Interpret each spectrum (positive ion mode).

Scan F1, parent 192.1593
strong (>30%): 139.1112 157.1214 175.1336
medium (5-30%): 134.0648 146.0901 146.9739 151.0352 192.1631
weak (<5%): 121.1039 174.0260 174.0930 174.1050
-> Ion formula probably C9H22NO3+. Another ion of the same compound would help confirm this. It comes off at 13.8 min.

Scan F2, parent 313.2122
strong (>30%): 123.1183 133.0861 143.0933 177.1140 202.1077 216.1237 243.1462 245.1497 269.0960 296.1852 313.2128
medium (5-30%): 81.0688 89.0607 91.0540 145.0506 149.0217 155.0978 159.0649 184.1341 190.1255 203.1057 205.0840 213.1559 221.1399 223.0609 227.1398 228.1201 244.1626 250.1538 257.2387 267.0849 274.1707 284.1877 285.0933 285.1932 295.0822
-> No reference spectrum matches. Formula: undetermined. Losses from the precursor: NH3 to 296.1852, C5H8 to 245.1497. Fragments with one fitting formula: 123.1183 C9H15+, 91.0540 C7H7+, 89.0607 C4H9O2+. Often a marker: 91.0540 (benzyl or tropylium), 89.0607 (polyethylene glycol unit); isomers are possible. It comes off at 13.2 min.

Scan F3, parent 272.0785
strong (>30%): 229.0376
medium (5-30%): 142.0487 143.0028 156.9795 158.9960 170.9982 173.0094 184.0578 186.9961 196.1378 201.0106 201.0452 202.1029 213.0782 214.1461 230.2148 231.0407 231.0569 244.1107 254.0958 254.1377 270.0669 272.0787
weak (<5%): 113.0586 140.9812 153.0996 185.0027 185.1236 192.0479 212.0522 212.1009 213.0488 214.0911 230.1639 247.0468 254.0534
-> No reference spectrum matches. Formula candidates: C8H18NO7S+ (score 0.09, explains 56%). It comes off at 13.8 min.

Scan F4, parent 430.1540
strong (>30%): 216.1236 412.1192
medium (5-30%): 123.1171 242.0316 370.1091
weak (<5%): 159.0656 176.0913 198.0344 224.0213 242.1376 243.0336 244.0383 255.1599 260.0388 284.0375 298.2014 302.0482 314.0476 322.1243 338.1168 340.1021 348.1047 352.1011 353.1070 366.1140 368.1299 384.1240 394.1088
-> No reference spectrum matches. Formula candidates: C19H28NO8S+ (score 0.37, explains 98%). Fragments with one fitting formula: 123.1171 C9H15+. It comes off at 13.7 min.

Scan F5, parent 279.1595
strong (>30%): 149.0232 [C8H5O3+]
medium (5-30%): 205.0862 [C12H13O3+ (loss of C4H10O)]
weak (<5%): 57.0742 221.1586 233.0507
-> [M+H]+ of C16H22O4; a weak lead is Dibutyl phthalate, CCCCOC(=O)c1ccccc1C(=O)OCCCC or something close to it. Class: Benzene and substituted derivatives. Confidence 0.64. It comes off at 13.5 min.
Candidates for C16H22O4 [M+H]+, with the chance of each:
- 0.43 Dibutyl phthalate, CCCCOC(=O)c1ccccc1C(=O)OCCCC
- 0.14 Butyl isobutyl phthalate, CCCCOC(=O)c1ccccc1C(=O)OCC(C)C
- 0.08 Octyl hydrogen phthalate, CCCCCCCCOC(=O)c1ccccc1C(=O)O
- 0.35 something else

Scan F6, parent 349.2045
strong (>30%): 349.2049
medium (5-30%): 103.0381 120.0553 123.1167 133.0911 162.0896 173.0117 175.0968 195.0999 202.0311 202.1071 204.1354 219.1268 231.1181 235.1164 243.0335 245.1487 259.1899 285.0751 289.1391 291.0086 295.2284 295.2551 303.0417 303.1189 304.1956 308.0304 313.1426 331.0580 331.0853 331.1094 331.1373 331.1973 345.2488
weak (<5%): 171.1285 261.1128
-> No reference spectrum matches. Formula: undetermined. Fragments with one fitting formula: 123.1167 C9H15+, 103.0381 C4H7O3+. It comes off at 13.7 min.

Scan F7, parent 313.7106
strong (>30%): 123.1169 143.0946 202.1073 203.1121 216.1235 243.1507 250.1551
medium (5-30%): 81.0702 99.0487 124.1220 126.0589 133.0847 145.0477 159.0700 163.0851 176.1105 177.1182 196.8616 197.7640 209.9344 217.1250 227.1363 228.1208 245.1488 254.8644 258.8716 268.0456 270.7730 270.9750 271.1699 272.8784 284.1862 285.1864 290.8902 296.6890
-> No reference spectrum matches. Formula: undetermined. Fragments with one fitting formula: 81.0702 C6H9+. It comes off at 13.2 min.

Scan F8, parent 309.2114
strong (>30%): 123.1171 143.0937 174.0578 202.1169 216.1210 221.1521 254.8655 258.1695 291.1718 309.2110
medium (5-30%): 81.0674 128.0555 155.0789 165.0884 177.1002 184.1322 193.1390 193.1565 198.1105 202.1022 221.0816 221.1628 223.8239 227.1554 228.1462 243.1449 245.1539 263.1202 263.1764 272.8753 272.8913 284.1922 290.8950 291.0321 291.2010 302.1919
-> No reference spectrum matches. Formula: undetermined. Losses from the precursor: H2O to 291.2010. Fragments with one fitting formula: 123.1171 C9H15+. It comes off at 13.5 min.

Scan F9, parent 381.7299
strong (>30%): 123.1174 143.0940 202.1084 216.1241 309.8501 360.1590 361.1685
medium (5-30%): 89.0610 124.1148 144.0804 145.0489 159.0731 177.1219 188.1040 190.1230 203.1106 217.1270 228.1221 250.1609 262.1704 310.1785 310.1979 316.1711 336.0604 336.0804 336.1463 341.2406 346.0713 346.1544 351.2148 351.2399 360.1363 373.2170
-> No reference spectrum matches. Formula: undetermined. Fragments with one fitting formula: 123.1174 C9H15+, 89.0610 C4H9O2+. It comes off at 13.8 min.

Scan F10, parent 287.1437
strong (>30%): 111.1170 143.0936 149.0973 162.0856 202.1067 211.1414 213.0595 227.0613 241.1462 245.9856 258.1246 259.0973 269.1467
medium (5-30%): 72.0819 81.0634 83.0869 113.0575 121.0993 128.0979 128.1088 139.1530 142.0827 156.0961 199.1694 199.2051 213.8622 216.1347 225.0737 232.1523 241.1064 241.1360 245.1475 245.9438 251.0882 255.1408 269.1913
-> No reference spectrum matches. Formula: undetermined. Fragments with one fitting formula: 149.0973 C10H13O+, 111.1170 C8H15+, 83.0869 C6H11+, 72.0819 C4H10N+. It comes off at 13.5 min.

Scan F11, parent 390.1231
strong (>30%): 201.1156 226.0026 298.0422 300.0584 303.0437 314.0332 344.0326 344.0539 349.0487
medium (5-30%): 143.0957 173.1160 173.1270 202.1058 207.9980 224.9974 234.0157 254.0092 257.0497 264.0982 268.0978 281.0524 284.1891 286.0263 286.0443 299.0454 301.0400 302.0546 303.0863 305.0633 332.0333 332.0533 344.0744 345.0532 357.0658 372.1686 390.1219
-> Ion formula probably C19H21ClN3O4+. It comes off at 13.4 min.

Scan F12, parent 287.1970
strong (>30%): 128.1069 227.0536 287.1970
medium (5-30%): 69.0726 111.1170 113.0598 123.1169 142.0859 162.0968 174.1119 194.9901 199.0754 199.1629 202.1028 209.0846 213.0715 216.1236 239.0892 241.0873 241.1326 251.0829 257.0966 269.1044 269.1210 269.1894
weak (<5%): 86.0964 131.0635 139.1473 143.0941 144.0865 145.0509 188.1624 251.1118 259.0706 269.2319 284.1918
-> Ion formula probably C14H27N2O4+. It comes off at 13.3 min.

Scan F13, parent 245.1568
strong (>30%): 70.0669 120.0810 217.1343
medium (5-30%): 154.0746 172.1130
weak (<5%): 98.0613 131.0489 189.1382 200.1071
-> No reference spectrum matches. Formula: undetermined. It comes off at 13.4 min.

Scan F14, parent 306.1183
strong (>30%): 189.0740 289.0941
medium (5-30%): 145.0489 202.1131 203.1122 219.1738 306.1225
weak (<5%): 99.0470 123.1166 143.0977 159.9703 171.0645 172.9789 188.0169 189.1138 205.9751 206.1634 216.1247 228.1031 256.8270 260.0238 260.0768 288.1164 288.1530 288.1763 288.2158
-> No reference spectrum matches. Formula: undetermined. It comes off at 13.5 min.

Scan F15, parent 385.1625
strong (>30%): 281.1383 297.1122
medium (5-30%): 202.1052 203.1149 213.1629 218.9934 221.0903 251.1122 264.9945 281.0474 281.0621 298.1075 299.1499 [C15H23O6+ (loss of C5H3Na)] 303.0644 308.0919 315.1272 349.0841 349.2179 367.2462
weak (<5%): 123.1164 143.0939 147.0610 149.0459 170.9723 184.1316 245.1445 245.1522 [C14H22NaO2+] 252.0133 269.0287 284.1915 293.1456 303.0453 331.1472 342.9554 349.1862 367.1128
-> Likely formula C20H26O6 ([M+Na]+, ion C20H26NaO6+). Confidence 0.76. It comes off at 13.2 min.

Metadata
Organism or sample type: Aspergillus sydowii
Acquired on: TripleTOF 5600
This injection: material: culture supernatant; treatment: 5.13 M NaCl; method: TripleTOF 5600+ positive, Phenyl-Hexyl nanoLC; strain: EXF-12860; time: 4 days
Dataset: Untargeted Metabolomics of cell-free extracts from Aspergillus sydowii grown under low- and high-salt conditions
Keywords: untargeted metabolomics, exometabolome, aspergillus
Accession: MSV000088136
